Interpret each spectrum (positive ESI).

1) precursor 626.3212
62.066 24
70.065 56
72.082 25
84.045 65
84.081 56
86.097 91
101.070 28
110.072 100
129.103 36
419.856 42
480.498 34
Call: Fragments with one fitting formula: 129.103 C6H13N2O+, 110.072 C5H8N3+, 86.097 C5H12N+, 84.081 C5H10N+, 84.045 C4H6NO+, 70.065 C4H8N+. Often a marker: 110.072 (histidine immonium), 86.097 (leucine or isoleucine immonium), 84.081 (lysine or pipecolate immonium); isomers are possible. No confident formula. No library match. tR 6.1 min. Energy setting: 32.

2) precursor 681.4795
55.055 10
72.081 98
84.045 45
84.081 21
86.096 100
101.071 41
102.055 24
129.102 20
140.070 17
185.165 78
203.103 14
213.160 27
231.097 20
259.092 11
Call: Fragments with one fitting formula: 140.070 C7H10NO2+, 129.102 C6H13N2O+, 102.055 C4H8NO2+, 101.071 C4H9N2O+, 86.096 C5H12N+, 84.081 C5H10N+, 84.045 C4H6NO+, 72.081 C4H10N+, 55.055 C4H7+. Often a marker: 86.096 (leucine or isoleucine immonium), 84.081 (lysine or pipecolate immonium), 84.045 (glutamate or glutamine fragment); isomers are possible. Formula candidates: C36H65N4O8+ 0.37. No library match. The spectrum may be mixed. tR 6.2 min. Energy setting: 32.

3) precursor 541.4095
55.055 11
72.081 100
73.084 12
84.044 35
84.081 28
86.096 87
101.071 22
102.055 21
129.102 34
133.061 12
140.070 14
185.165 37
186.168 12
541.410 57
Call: Fragments with one fitting formula: 140.070 C7H10NO2+, 129.102 C6H13N2O+, 102.055 C4H8NO2+, 101.071 C4H9N2O+, 86.096 C5H12N+, 84.081 C5H10N+, 84.044 C4H6NO+, 72.081 C4H10N+, 55.055 C4H7+. Often a marker: 86.096 (leucine or isoleucine immonium), 84.081 (lysine or pipecolate immonium), 84.044 (glutamate or glutamine fragment); isomers are possible. No confident formula. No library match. The spectrum may be mixed. tR 6.2 min. Energy setting: 32.

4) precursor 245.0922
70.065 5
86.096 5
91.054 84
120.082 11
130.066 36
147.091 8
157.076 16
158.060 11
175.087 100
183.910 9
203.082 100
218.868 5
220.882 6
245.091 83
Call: Precursor loses C2H2O to 203.082. Formula candidates: C13H13N2O3+ 0.91. If right, neutral C13H12N2O3, [M+H]+. If C13H13N2O3+: fragment formulas: 203.082 C11H11N2O2+, 175.087 C10H11N2O+, 158.060 C10H8NO+, 157.076 C10H9N2+, 147.091 C9H11N2+, 130.066 C9H8N+, 91.054 C7H7+, 70.065 C4H8N+. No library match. tR 6.0 min. Energy setting: 32.

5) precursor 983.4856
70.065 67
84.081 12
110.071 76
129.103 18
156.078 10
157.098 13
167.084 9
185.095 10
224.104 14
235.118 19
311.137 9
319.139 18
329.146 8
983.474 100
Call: Fragments with one fitting formula: 129.103 C6H13N2O+, 110.071 C5H8N3+, 84.081 C5H10N+, 70.065 C4H8N+. Often a marker: 110.071 (histidine immonium), 84.081 (lysine or pipecolate immonium), 70.065 (proline immonium); isomers are possible. No confident formula. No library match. tR 6.0 min. Energy setting: 32.

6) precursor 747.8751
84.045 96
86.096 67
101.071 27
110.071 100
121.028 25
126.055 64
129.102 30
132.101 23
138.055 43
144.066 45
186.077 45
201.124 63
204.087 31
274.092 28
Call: Fragments with one fitting formula: 138.055 C7H8NO2+, 129.102 C6H13N2O+, 126.055 C6H8NO2+, 110.071 C5H8N3+, 101.071 C4H9N2O+, 86.096 C5H12N+, 84.045 C4H6NO+. Often a marker: 110.071 (histidine immonium), 86.096 (leucine or isoleucine immonium), 84.045 (glutamate or glutamine fragment); isomers are possible. No confident formula. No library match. tR 6.0 min. Energy setting: 32.

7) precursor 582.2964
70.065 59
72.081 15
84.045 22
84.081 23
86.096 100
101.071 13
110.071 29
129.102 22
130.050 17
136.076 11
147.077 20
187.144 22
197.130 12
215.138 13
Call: Fragments with one fitting formula: 147.077 C5H11N2O3+, 136.076 C8H10NO+, 130.050 C5H8NO3+, 129.102 C6H13N2O+, 110.071 C5H8N3+, 101.071 C4H9N2O+, 86.096 C5H12N+, 84.081 C5H10N+, 84.045 C4H6NO+, 72.081 C4H10N+, 70.065 C4H8N+. Often a marker: 110.071 (histidine immonium), 86.096 (leucine or isoleucine immonium), 84.081 (lysine or pipecolate immonium); isomers are possible. No confident formula. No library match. The spectrum may be mixed. tR 6.2 min. Energy setting: 32.

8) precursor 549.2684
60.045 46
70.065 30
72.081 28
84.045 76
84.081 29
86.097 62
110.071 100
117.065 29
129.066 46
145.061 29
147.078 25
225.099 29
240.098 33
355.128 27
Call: Fragments with one fitting formula: 145.061 C5H9N2O3+, 129.066 C5H9N2O2+, 117.065 C4H9N2O2+, 110.071 C5H8N3+, 86.097 C5H12N+, 84.081 C5H10N+, 84.045 C4H6NO+, 72.081 C4H10N+, 70.065 C4H8N+. Often a marker: 110.071 (histidine immonium), 86.097 (leucine or isoleucine immonium), 84.081 (lysine or pipecolate immonium); isomers are possible. No confident formula. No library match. The spectrum may be mixed. tR 6.0 min. Energy setting: 32.

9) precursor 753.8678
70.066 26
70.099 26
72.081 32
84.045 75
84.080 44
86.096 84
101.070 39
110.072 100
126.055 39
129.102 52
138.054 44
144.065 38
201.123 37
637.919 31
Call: Fragments with one fitting formula: 144.065 C6H10NO3+, 129.102 C6H13N2O+, 126.055 C6H8NO2+, 110.072 C5H8N3+, 86.096 C5H12N+, 84.080 C5H10N+, 84.045 C4H6NO+, 72.081 C4H10N+, 70.066 C4H8N+. Often a marker: 110.072 (histidine immonium), 86.096 (leucine or isoleucine immonium), 84.080 (lysine or pipecolate immonium); isomers are possible. No confident formula. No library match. tR 6.1 min. Energy setting: 32.

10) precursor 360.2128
72.081 48 (C4H10N+)
84.044 18 (C4H6NO+)
86.097 58 (C5H12N+)
102.055 12 (C4H8NO2+)
112.112 7 (C7H14N+)
118.086 100 (C5H12NO2+)
141.066 7 (C6H9N2O2+)
170.117 7
197.129 63 (C10H17N2O2+)
215.139 77 (C10H19N2O3+)
225.124 21 (C11H17N2O3+)
231.172 7
243.134 18 (C11H19N2O4+)
302.002 5
Call: Tentatively Glu-Ile-Val, CCC(C)C(NC(=O)C(N)CCC(=O)O)C(=O)NC(C(=O)O)C(C)C or a related isomer (C16H29N3O6, [M+H]+). Class: Polypeptides. tR 6.1 min. Energy setting: 32.
Structure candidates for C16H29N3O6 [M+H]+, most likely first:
Glu-Ile-Val, CCC(C)C(NC(=O)C(N)CCC(=O)O)C(=O)NC(C(=O)O)C(C)C 34%
Glu-Leu-Val, CC(C)CC(NC(=O)C(N)CCC(=O)O)C(=O)NC(C(=O)O)C(C)C 9%
something else 57%

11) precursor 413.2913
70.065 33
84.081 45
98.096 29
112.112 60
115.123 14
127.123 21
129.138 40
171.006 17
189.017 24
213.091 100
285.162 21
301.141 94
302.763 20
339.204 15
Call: Fragments with one fitting formula: 127.123 C7H15N2+, 115.123 C6H15N2+, 112.112 C7H14N+, 98.096 C6H12N+, 84.081 C5H10N+, 70.065 C4H8N+. Often a marker: 84.081 (lysine or pipecolate immonium), 70.065 (proline immonium); isomers are possible. No confident formula. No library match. The spectrum may be mixed. tR 6.0 min. Energy setting: 32.

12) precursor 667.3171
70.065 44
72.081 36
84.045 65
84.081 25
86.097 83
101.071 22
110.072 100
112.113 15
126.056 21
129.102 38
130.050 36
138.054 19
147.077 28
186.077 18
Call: Fragments with one fitting formula: 130.050 C5H8NO3+, 129.102 C6H13N2O+, 112.113 C7H14N+, 110.072 C5H8N3+, 101.071 C4H9N2O+, 86.097 C5H12N+, 84.081 C5H10N+, 84.045 C4H6NO+, 72.081 C4H10N+, 70.065 C4H8N+. Often a marker: 110.072 (histidine immonium), 86.097 (leucine or isoleucine immonium), 84.081 (lysine or pipecolate immonium); isomers are possible. No confident formula. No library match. The spectrum may be mixed. tR 6.0 min. Energy setting: 32.

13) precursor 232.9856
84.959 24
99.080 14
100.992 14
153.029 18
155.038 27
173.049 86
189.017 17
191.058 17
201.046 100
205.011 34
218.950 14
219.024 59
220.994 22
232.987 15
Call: Fragments with one fitting formula: 153.029 C6H5N2O3+. No confident formula. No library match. The spectrum may be mixed. tR 6.1 min. Energy setting: 32.

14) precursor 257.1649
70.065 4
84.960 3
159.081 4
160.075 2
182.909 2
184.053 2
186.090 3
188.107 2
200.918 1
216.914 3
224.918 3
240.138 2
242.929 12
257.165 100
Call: Ion formula probably C16H21N2O+. tR 6.1 min. Energy setting: 32.

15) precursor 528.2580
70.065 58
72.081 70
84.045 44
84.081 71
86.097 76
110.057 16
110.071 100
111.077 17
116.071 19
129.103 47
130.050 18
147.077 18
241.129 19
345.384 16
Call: Fragments with one fitting formula: 147.077 C5H11N2O3+, 130.050 C5H8NO3+, 86.097 C5H12N+, 84.081 C5H10N+, 84.045 C4H6NO+, 72.081 C4H10N+, 70.065 C4H8N+. Often a marker: 86.097 (leucine or isoleucine immonium), 84.081 (lysine or pipecolate immonium), 84.045 (glutamate or glutamine fragment); isomers are possible. No confident formula. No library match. The spectrum may be mixed. tR 6.2 min. Energy setting: 32.

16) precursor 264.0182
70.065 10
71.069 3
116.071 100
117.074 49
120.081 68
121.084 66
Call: Fragments with one fitting formula: 70.065 C4H8N+. No confident formula. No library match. The spectrum may be mixed. tR 6.1 min. Energy setting: 32.

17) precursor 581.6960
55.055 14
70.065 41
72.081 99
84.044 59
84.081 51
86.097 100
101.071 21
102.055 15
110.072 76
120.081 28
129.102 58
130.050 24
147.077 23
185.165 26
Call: Fragments with one fitting formula: 147.077 C5H11N2O3+, 130.050 C5H8NO3+, 129.102 C6H13N2O+, 120.081 C8H10N+, 110.072 C5H8N3+, 102.055 C4H8NO2+, 101.071 C4H9N2O+, 86.097 C5H12N+, 84.081 C5H10N+, 84.044 C4H6NO+, 72.081 C4H10N+, 70.065 C4H8N+, 55.055 C4H7+. Often a marker: 120.081 (phenylalanine immonium), 110.072 (histidine immonium), 86.097 (leucine or isoleucine immonium); isomers are possible. No confident formula. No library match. The spectrum may be mixed. tR 6.2 min. Energy setting: 32.

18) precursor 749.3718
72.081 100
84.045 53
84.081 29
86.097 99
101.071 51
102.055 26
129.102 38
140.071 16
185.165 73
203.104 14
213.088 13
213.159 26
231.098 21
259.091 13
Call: Fragments with one fitting formula: 140.071 C7H10NO2+, 129.102 C6H13N2O+, 102.055 C4H8NO2+, 101.071 C4H9N2O+, 86.097 C5H12N+, 84.081 C5H10N+, 84.045 C4H6NO+, 72.081 C4H10N+. Often a marker: 86.097 (leucine or isoleucine immonium), 84.081 (lysine or pipecolate immonium), 84.045 (glutamate or glutamine fragment); isomers are possible. No confident formula. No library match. The spectrum may be mixed. tR 6.2 min. Energy setting: 32.

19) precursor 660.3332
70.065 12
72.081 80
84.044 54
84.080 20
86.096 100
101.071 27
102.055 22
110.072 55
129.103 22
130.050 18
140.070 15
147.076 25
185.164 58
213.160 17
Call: Fragments with one fitting formula: 130.050 C5H8NO3+, 129.103 C6H13N2O+, 102.055 C4H8NO2+, 101.071 C4H9N2O+, 86.096 C5H12N+, 84.044 C4H6NO+, 72.081 C4H10N+, 70.065 C4H8N+. Often a marker: 86.096 (leucine or isoleucine immonium), 84.044 (glutamate or glutamine fragment); isomers are possible. No confident formula. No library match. tR 6.1 min. Energy setting: 32.

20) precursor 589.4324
70.065 32 (C4H8N+)
72.081 15 (C4H10N+)
84.044 20 (C4H6NO+)
84.081 38 (C5H10N+)
86.096 46 (C5H12N+)
110.071 26 (C5H8N3+)
112.112 24 (C7H14N+)
120.082 12 (C8H10N+)
127.122 18 (C7H15N2+)
129.103 18 (C6H13N2O+)
130.049 16 (C5H8NO3+)
304.193 21 (C21H24N2+•)
374.270 100 (C23H36NO3+)
589.431 29 (C33H57N4O5+ (precursor))
Call: Ion formula probably C33H57N4O5+. The spectrum may be mixed. tR 6.2 min. Energy setting: 32.

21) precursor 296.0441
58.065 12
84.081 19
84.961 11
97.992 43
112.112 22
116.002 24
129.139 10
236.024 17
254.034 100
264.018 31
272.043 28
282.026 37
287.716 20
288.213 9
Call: Precursor loses CH4O to 264.018, C2H2O to 254.034. Fragments with one fitting formula: 112.112 C7H14N+, 84.081 C5H10N+, 58.065 C3H8N+. Often a marker: 84.081 (lysine or pipecolate immonium); isomers are possible. No confident formula. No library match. The spectrum may be mixed. tR 6.0 min. Energy setting: 32.

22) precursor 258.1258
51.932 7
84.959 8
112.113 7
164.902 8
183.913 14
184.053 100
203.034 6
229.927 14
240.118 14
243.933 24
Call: Fragments with one fitting formula: 112.113 C7H14N+. Formula candidates: C13H21ClNO2+ 0.31. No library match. tR 6.1 min. Energy setting: 32.

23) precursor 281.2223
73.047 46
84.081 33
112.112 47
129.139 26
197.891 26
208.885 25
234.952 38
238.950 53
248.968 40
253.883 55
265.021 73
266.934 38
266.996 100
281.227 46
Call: Fragments with one fitting formula: 129.139 C7H17N2+, 112.112 C7H14N+, 84.081 C5H10N+. Often a marker: 84.081 (lysine or pipecolate immonium); isomers are possible. No confident formula. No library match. tR 6.1 min. Energy setting: 32.

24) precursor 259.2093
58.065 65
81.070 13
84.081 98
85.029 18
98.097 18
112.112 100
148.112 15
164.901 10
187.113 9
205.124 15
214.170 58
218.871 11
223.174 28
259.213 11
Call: Fragments with one fitting formula: 58.065 C3H8N+. No confident formula. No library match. tR 6.2 min. Energy setting: 32.

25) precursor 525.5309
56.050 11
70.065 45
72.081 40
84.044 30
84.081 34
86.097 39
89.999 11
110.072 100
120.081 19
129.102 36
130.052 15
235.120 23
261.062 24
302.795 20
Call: Fragments with one fitting formula: 129.102 C6H13N2O+, 120.081 C8H10N+, 110.072 C5H8N3+, 86.097 C5H12N+, 84.081 C5H10N+, 84.044 C4H6NO+, 72.081 C4H10N+, 70.065 C4H8N+, 56.050 C3H6N+. Often a marker: 120.081 (phenylalanine immonium), 110.072 (histidine immonium), 86.097 (leucine or isoleucine immonium); isomers are possible. No confident formula. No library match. The spectrum may be mixed. tR 6.2 min. Energy setting: 32.

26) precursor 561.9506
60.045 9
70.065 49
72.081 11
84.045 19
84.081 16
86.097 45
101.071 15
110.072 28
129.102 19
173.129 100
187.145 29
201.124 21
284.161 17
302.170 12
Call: Fragments with one fitting formula: 173.129 C8H17N2O2+, 129.102 C6H13N2O+, 110.072 C5H8N3+, 101.071 C4H9N2O+, 86.097 C5H12N+, 84.081 C5H10N+, 84.045 C4H6NO+, 72.081 C4H10N+, 70.065 C4H8N+, 60.045 C2H6NO+. Often a marker: 110.072 (histidine immonium), 86.097 (leucine or isoleucine immonium), 84.081 (lysine or pipecolate immonium); isomers are possible. No confident formula. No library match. The spectrum may be mixed. tR 6.0 min. Energy setting: 32.

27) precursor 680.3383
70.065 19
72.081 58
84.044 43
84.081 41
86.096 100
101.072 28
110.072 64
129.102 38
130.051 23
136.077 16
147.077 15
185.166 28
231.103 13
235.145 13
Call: Fragments with one fitting formula: 129.102 C6H13N2O+, 110.072 C5H8N3+, 86.096 C5H12N+, 84.081 C5H10N+, 84.044 C4H6NO+, 72.081 C4H10N+, 70.065 C4H8N+. Often a marker: 110.072 (histidine immonium), 86.096 (leucine or isoleucine immonium), 84.081 (lysine or pipecolate immonium); isomers are possible. No confident formula. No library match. The spectrum may be mixed. tR 6.1 min. Energy setting: 32.

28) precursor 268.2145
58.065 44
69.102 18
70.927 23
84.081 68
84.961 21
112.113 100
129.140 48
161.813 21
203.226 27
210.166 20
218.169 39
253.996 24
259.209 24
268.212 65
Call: Fragments with one fitting formula: 58.065 C3H8N+. No confident formula. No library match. tR 6.1 min. Energy setting: 32.

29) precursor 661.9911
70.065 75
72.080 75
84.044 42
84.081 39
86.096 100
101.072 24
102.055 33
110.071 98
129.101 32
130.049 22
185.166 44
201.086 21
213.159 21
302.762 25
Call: Fragments with one fitting formula: 110.071 C5H8N3+, 102.055 C4H8NO2+, 86.096 C5H12N+, 84.081 C5H10N+, 84.044 C4H6NO+, 72.080 C4H10N+, 70.065 C4H8N+. Often a marker: 110.071 (histidine immonium), 86.096 (leucine or isoleucine immonium), 84.081 (lysine or pipecolate immonium); isomers are possible. No confident formula. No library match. tR 6.1 min. Energy setting: 32.

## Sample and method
Species: Homo sapiens
Instrument: Thermo Q Exactive HF-X Orbitrap
This injection: clinical group: low semen quality; material: seminal plasma; birth outcome: Not-live birth; chromatography: Reversed phase; Acquity UPLC HSS T3 C18 (100 x 2.1mm, 1.8um)
Title: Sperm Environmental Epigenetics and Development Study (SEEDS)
